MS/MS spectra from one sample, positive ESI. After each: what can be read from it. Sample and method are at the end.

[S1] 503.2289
(102.0007 2), (144.0809 21) C10H10N+
(185.1071 18) C12H13N2+, (256.1076 3)
(282.1596 23) C17H20N3O+, (310.1549 100) C18H20N3O2+
(338.1482 7), (346.2701 2)
(356.2706 3), (460.8163 2)
-> [M+H]+ of C28H30N4O5; probably CC(C)C(C(=O)NC(Cc1ccccc1)C(=O)O)N1C(=O)N2CCc3c([nH]c4ccccc34)C2(C)C1=O or a near isomer. Likely class: Carboxylic acids and derivatives. (p = 0.80). Retention 9.7 min.
Chance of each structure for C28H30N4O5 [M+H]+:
CC(C)C(C(=O)NC(Cc1ccccc1)C(=O)O)N1C(=O)N2CCc3c([nH]c4ccccc34)C2(C)C1=O (0.43)
not listed (0.57)

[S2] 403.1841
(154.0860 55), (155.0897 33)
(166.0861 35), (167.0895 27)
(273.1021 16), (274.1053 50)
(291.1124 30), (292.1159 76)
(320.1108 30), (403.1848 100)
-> Ion formula probably C24H24N3O3+. What was isolated is the M+1 isotope of that ion. Retention 9.8 min.

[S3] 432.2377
(70.0653 5) C4H8N+, (98.0599 7) C5H8NO+
(105.0698 11) C8H9+, (106.0732 5)
(191.0698 16) C11H11O3+, (224.8344 5)
(231.0658 5) C13H11O4+, (288.1227 45) C16H18NO4+
(321.1203 5), (344.1858 100) C20H26NO4+
-> Ion formula probably C24H34NO6+. (p = 0.50). Retention 9.9 min.

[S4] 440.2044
(90.8652 3), (112.0271 4)
(119.1512 4), (149.9811 4)
(294.6891 4), (298.1045 8) C15H17NNaO4+
(354.1674 43) C19H25NNaO4+, (391.3932 4)
(398.1566 5) C20H25NNaO6+, (440.2032 100) C23H31NNaO6+ (precursor)
-> Ion formula probably C23H31NNaO6+. (p = 0.72). Retention 9.9 min.

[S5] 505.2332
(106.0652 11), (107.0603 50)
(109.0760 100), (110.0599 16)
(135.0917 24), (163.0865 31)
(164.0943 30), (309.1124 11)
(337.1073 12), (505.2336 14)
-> Tentative formulas, best first: C29H33N2O6+, score 0.81. If right, neutral C29H32N2O6, [M+H]+. Assuming C29H33N2O6+: assigned ions: 337.1073 C20H17O5+, 309.1124 C19H17O4+, 163.0865 C9H11N2O+, 135.0917 C8H11N2+, 110.0599 C6H8NO+, 109.0760 C6H9N2+, 107.0603 C6H7N2+, 106.0652 C7H8N+. Retention 10.0 min.

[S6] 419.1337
(227.0544 1), (328.0584 1)
(358.1054 4), (371.0753 13) C19H15O8+
(373.0919 6) C19H17O8+, (386.0996 5) C20H18O8+•
(389.0866 42) C19H17O9+, (403.1032 2) C20H19O9+
(404.1100 6) C20H20O9+•, (419.1335 100) C21H23O9+ (precursor)
-> Tentatively 7-Hydroxy-3,3',4',5,6,8-hexamethoxyflavone, COc1ccc(-c2oc3c(OC)c(O)c(OC)c(OC)c3c(=O)c2OC)cc1OC or a related isomer (C21H22O9, [M+H]+). (p = 0.52). Retention 10.0 min.
Chance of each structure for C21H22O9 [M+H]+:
COc1ccc(-c2oc3c(OC)c(OC)c(OC)c(O)c3c(=O)c2OC)cc1OC (0.30)
Natsudaidain, COc1ccc(-c2oc3c(OC)c(OC)c(OC)c(OC)c3c(=O)c2O)cc1OC (0.07)
7-Hydroxy-3,3',4',5,6,8-hexamethoxyflavone, COc1ccc(-c2oc3c(OC)c(O)c(OC)c(OC)c3c(=O)c2OC)cc1OC (0.05)
Gardenin A, COc1cc(-c2cc(=O)c3c(O)c(OC)c(OC)c(OC)c3o2)cc(OC)c1OC (0.03)
not listed (0.55)

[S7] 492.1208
(130.0650 7) C9H8N+, (139.0308 13) C8H8Cl+
(154.0414 27) C8H9ClN+, (166.0419 100) C9H9ClN+
(195.0437 6) C13H7O2+, (207.0802 14) C15H11O+
(253.0856 14) C16H13O3+, (265.0861 55) C17H13O3+
(446.1161 18) C26H21ClNO4+, (492.1208 21) C27H23ClNO6+ (precursor)
-> Tentatively Cc1c(OCC(=O)NC(Cc2ccc(Cl)cc2)C(=O)O)ccc2c(-c3ccccc3)cc(=O)oc12 (C27H22ClNO6, [M+H]+). (p = 0.54). Retention 10.2 min.
Chance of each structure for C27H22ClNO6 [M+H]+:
Cc1c(OCC(=O)NC(Cc2ccc(Cl)cc2)C(=O)O)ccc2c(-c3ccccc3)cc(=O)oc12 (0.54)
not listed (0.46)

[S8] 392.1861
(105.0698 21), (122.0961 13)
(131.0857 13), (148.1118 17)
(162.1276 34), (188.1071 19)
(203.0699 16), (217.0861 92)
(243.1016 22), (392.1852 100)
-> Tentative formulas, best first: C24H26NO4+, score 0.87. Assuming C24H26NO4+: fragment formulas: 243.1016 C15H15O3+, 217.0861 C13H13O3+, 203.0699 C12H11O3+, 188.1071 C12H14NO+, 162.1276 C11H16N+, 148.1118 C10H14N+, 131.0857 C10H11+, 122.0961 C8H12N+, 105.0698 C8H9+. Retention 10.2 min.

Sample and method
MS platform: Q Exactive
Preparation in this study: Natural product library mixture, with and without UV exposure, analysed by LC-MS on a Q Exactive.
Run details: material: natural products mixture; treatment: UV light exposure
Title: NIH Natural products mixture exposed to UV light
Repository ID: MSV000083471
